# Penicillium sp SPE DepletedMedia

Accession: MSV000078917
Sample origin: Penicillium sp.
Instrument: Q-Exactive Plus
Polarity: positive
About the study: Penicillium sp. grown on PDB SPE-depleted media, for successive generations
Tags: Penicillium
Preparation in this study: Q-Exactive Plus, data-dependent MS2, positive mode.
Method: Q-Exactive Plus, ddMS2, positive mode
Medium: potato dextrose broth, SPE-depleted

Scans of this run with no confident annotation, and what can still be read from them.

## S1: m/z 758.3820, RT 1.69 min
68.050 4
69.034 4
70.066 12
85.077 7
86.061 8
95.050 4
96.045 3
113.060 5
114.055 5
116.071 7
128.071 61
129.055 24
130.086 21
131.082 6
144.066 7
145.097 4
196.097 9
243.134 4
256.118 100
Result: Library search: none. Formula: undetermined. Fragments with one fitting formula: 131.082 C5H11N2O2+, 130.086 C6H12NO2+, 129.055 C6H9O3+, 128.071 C6H10NO2+, 116.071 C5H10NO2+, 86.061 C4H8NO+, 85.077 C4H9N2+.

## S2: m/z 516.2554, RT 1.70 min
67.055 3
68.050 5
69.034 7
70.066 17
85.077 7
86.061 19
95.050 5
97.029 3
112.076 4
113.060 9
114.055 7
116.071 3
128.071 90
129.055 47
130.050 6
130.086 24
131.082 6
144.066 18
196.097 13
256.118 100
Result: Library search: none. Formula: undetermined. Fragments with one fitting formula: 131.082 C5H11N2O2+, 130.086 C6H12NO2+, 130.050 C5H8NO3+, 129.055 C6H9O3+, 128.071 C6H10NO2+, 114.055 C5H8NO2+, 113.060 C6H9O2+, 95.050 C6H7O+, 86.061 C4H8NO+, 85.077 C4H9N2+, 70.066 C4H8N+. Commonly read as 70.066 (proline immonium), though other structures fit.

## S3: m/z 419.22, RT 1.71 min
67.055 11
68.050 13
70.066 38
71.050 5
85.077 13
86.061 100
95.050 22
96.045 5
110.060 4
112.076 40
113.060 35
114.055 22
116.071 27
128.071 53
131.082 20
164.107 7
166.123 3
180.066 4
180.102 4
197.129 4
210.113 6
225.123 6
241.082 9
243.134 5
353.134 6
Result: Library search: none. Formula: undetermined. Fragments with one fitting formula: 164.107 C10H14NO+, 131.082 C5H11N2O2+, 128.071 C6H10NO2+, 116.071 C5H10NO2+, 114.055 C5H8NO2+, 113.060 C6H9O2+, 112.076 C6H10NO+, 95.050 C6H7O+, 86.061 C4H8NO+, 85.077 C4H9N2+.

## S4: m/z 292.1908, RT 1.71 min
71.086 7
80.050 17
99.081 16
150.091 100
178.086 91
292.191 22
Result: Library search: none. Formula: undetermined. Fragments with one fitting formula: 99.081 C6H11O+, 80.050 C5H6N+, 71.086 C5H11+.

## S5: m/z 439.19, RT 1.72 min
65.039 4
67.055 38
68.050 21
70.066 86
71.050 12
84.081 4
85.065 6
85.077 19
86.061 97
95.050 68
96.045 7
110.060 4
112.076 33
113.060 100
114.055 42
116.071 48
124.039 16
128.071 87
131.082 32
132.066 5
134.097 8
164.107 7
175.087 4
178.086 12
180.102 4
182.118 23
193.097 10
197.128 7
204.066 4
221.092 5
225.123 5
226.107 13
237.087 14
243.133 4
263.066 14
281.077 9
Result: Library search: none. Formula: undetermined. Fragments with one fitting formula: 134.097 C9H12N+, 131.082 C5H11N2O2+, 128.071 C6H10NO2+, 124.039 C6H6NO2+, 116.071 C5H10NO2+, 114.055 C5H8NO2+, 113.060 C6H9O2+, 112.076 C6H10NO+, 96.045 C5H6NO+, 95.050 C6H7O+, 86.061 C4H8NO+, 85.077 C4H9N2+, 85.065 C5H9O+, 71.050 C4H7O+.

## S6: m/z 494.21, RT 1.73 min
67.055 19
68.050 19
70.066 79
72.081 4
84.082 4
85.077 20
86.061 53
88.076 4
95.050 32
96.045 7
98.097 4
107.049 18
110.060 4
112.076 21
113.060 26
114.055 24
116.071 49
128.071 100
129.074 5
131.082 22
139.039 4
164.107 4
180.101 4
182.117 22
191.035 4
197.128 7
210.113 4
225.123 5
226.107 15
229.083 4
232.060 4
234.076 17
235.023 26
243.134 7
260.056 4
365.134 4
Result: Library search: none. Formula: undetermined. Fragments with one fitting formula: 131.082 C5H11N2O2+, 128.071 C6H10NO2+, 116.071 C5H10NO2+, 114.055 C5H8NO2+, 113.060 C6H9O2+, 112.076 C6H10NO+, 107.049 C7H7O+, 96.045 C5H6NO+, 95.050 C6H7O+, 86.061 C4H8NO+, 85.077 C4H9N2+, 70.066 C4H8N+. Commonly read as 70.066 (proline immonium), though other structures fit.

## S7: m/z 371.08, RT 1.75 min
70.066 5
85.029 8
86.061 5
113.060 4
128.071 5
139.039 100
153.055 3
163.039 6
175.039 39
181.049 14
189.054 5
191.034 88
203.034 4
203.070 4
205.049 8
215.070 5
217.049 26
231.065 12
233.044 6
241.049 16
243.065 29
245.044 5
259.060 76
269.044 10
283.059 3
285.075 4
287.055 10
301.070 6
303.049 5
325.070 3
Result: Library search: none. Formula: undetermined. Fragments with one fitting formula: 85.029 C4H5O2+, 70.066 C4H8N+.

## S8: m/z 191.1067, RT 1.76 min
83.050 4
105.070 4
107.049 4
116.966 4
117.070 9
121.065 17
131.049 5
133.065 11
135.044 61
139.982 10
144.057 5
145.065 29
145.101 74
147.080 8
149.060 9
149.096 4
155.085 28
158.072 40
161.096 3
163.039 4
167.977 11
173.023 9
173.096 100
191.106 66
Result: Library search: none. Formula: undetermined. Fragments with one fitting formula: 121.065 C8H9O+, 117.070 C9H9+.

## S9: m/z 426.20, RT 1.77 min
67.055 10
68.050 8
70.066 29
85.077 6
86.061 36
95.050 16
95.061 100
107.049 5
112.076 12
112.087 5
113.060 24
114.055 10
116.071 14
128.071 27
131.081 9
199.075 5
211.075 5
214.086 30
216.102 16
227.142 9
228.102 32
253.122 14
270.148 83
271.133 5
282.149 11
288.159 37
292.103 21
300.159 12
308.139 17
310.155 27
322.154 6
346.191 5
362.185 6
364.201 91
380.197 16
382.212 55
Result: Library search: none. Formula: undetermined. Fragments with one fitting formula: 116.071 C5H10NO2+, 114.055 C5H8NO2+, 113.060 C6H9O2+, 112.076 C6H10NO+, 107.049 C7H7O+, 95.061 C5H7N2+, 86.061 C4H8NO+, 85.077 C4H9N2+, 70.066 C4H8N+, 68.050 C4H6N+, 67.055 C5H7+. Commonly read as 70.066 (proline immonium), though other structures fit.

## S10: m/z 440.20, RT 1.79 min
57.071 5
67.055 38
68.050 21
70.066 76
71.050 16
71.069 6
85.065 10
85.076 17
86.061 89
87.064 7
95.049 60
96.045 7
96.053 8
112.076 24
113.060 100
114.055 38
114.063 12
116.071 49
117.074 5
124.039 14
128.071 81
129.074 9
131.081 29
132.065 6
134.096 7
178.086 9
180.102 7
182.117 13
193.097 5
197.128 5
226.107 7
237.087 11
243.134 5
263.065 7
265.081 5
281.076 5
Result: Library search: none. Formula: undetermined. Fragments with one fitting formula: 124.039 C6H6NO2+, 116.071 C5H10NO2+, 114.055 C5H8NO2+, 113.060 C6H9O2+, 112.076 C6H10NO+, 96.045 C5H6NO+, 95.049 C6H7O+, 86.061 C4H8NO+, 85.076 C4H9N2+, 85.065 C5H9O+, 71.050 C4H7O+, 70.066 C4H8N+, 68.050 C4H6N+, 67.055 C5H7+. Commonly read as 70.066 (proline immonium), though other structures fit.

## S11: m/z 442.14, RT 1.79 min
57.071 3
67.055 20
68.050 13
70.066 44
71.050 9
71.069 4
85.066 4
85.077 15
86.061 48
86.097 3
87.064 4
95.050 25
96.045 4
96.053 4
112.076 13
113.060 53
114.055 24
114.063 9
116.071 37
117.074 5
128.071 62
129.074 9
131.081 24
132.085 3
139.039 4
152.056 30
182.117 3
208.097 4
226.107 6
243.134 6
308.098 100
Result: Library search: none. Formula: undetermined. Fragments with one fitting formula: 116.071 C5H10NO2+, 114.055 C5H8NO2+, 113.060 C6H9O2+, 112.076 C6H10NO+, 95.050 C6H7O+, 86.061 C4H8NO+, 85.077 C4H9N2+, 71.050 C4H7O+, 70.066 C4H8N+, 68.050 C4H6N+, 67.055 C5H7+. Commonly read as 70.066 (proline immonium), though other structures fit.

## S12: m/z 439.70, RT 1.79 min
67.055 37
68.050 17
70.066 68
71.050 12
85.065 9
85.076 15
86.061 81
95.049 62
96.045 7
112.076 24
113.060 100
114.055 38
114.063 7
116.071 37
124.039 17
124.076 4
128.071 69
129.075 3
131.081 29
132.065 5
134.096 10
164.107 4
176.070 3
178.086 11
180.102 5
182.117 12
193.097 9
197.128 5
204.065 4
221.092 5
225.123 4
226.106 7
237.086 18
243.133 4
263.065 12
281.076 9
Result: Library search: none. Formula: undetermined. Fragments with one fitting formula: 116.071 C5H10NO2+, 114.055 C5H8NO2+, 113.060 C6H9O2+, 112.076 C6H10NO+, 96.045 C5H6NO+, 95.049 C6H7O+, 86.061 C4H8NO+, 85.076 C4H9N2+, 85.065 C5H9O+, 71.050 C4H7O+, 70.066 C4H8N+, 68.050 C4H6N+, 67.055 C5H7+. Commonly read as 70.066 (proline immonium), though other structures fit.

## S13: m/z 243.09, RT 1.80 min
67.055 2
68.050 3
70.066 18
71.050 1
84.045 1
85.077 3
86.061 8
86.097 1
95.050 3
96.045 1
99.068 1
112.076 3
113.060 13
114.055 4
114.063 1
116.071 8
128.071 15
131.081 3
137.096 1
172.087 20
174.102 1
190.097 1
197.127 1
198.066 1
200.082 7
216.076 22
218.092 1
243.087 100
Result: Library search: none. Formula: undetermined. Fragments with one fitting formula: 116.071 C5H10NO2+, 114.055 C5H8NO2+, 113.060 C6H9O2+, 112.076 C6H10NO+, 95.050 C6H7O+, 86.097 C5H12N+, 86.061 C4H8NO+, 85.077 C4H9N2+, 70.066 C4H8N+, 68.050 C4H6N+, 67.055 C5H7+. Commonly read as 70.066 (proline immonium), though other structures fit.

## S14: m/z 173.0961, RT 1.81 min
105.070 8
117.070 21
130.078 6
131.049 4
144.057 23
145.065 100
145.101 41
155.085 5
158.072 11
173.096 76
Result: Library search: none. Formula: undetermined. Fragments with one fitting formula: 117.070 C9H9+, 105.070 C8H9+.

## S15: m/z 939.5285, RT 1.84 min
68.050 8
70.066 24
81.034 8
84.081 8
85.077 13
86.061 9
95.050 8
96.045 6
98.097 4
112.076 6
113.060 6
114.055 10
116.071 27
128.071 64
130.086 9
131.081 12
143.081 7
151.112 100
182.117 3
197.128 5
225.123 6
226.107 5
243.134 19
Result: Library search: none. Formula: undetermined. Fragments with one fitting formula: 116.071 C5H10NO2+, 114.055 C5H8NO2+, 113.060 C6H9O2+, 112.076 C6H10NO+, 96.045 C5H6NO+, 95.050 C6H7O+, 86.061 C4H8NO+, 85.077 C4H9N2+, 84.081 C5H10N+, 81.034 C5H5O+, 70.066 C4H8N+, 68.050 C4H6N+. Commonly read as 70.066 (proline immonium), though other structures fit.

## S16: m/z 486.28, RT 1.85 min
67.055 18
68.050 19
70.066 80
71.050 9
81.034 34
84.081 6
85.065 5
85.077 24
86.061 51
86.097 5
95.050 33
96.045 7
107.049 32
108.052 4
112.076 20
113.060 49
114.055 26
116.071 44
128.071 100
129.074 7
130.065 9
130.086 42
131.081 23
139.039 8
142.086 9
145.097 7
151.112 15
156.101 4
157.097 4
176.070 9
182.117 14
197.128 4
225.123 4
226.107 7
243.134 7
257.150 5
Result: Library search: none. Formula: undetermined. Fragments with one fitting formula: 130.065 C9H8N+, 116.071 C5H10NO2+, 114.055 C5H8NO2+, 113.060 C6H9O2+, 112.076 C6H10NO+, 107.049 C7H7O+, 96.045 C5H6NO+, 95.050 C6H7O+, 86.061 C4H8NO+, 85.077 C4H9N2+, 85.065 C5H9O+, 84.081 C5H10N+, 81.034 C5H5O+, 71.050 C4H7O+, 70.066 C4H8N+, 68.050 C4H6N+, 67.055 C5H7+. Commonly read as 70.066 (proline immonium), though other structures fit.
